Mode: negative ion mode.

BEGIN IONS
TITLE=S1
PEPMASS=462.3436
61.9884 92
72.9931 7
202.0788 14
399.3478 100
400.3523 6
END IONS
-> Fragments with one fitting formula: 72.9931 C2HO3-. Ranked ion formulas (unconfirmed): C24H48NO7-, score 0.85.

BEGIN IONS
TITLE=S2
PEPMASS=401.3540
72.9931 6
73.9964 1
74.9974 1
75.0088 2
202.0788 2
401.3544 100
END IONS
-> Fragments with one fitting formula: 75.0088 C2H3O3-, 72.9931 C2HO3-.

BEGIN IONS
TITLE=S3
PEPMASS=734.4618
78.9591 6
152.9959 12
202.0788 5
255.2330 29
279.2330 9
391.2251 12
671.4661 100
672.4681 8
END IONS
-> Ranked ion formulas (unconfirmed): C37H69NO11P-, score 0.76. If right, neutral C37H70NO11P, [M-H]-. Under C37H69NO11P-: fragments: 391.2251 C19H36O6P-, 279.2330 C18H31O2-, 255.2330 C16H31O2-, 152.9959 C3H6O5P-, 78.9591 O3P-.
